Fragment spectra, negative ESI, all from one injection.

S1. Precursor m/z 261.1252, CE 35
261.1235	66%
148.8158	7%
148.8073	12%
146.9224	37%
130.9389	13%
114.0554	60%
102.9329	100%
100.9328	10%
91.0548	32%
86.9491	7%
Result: Formula: undetermined. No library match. Retention 6.8 min.

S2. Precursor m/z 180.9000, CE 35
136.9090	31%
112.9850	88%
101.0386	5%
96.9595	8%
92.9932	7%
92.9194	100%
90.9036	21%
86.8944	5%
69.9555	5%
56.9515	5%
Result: Reads as inorganic or metal-containing ion. Estimated probability 0.80. The spectrum may be mixed. Retention 6.8 min.

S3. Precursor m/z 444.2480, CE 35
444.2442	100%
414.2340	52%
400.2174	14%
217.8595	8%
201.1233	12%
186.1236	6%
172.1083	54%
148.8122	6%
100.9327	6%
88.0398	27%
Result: Mass differences fit CH2O to 414.2340. Formula: undetermined. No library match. Retention 6.8 min.

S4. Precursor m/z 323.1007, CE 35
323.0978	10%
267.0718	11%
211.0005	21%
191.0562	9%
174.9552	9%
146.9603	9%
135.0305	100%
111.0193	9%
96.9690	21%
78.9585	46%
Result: Formula: undetermined. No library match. Retention 6.9 min.

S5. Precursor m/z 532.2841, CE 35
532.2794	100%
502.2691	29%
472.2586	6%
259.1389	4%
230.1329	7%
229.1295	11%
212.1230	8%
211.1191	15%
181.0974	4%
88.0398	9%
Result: Likely formula C22H40N6O9 ([M-H]-, ion C22H39N6O9-). The selected precursor is its M+1 isotope peak. Estimated probability 0.89. Retention 6.9 min.

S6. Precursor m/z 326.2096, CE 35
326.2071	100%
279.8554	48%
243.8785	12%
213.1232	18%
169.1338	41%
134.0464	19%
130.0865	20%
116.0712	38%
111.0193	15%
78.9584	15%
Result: Likely formula C16H29N3O4 ([M-H]-, ion C16H28N3O4-). Retention 6.9 min.

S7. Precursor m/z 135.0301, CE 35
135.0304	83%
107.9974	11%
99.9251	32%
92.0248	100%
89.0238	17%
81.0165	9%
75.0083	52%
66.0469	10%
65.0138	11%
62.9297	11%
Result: Ion formula probably C4H7O5-. The spectrum may be mixed. Retention 7.0 min.

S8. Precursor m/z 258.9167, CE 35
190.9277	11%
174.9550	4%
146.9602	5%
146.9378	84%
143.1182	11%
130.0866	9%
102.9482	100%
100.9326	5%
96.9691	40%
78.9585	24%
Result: Reads as inorganic or metal-containing ion. Estimated probability 0.80. The spectrum may be mixed. Retention 7.0 min.

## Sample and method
Organism: Homo sapiens
Mass spectrometer: Thermo Fusion Tribrid Orbitrap
Material: colon biopsy
Clinical group: ulcerative colitis
Treatment: before FMT-AID
This injection: chromatography: Reversed phase; ACQUITY UPLC CSH C18 (100 x 1 mm, 1.7 um); factor: Pre-FMT
Dataset: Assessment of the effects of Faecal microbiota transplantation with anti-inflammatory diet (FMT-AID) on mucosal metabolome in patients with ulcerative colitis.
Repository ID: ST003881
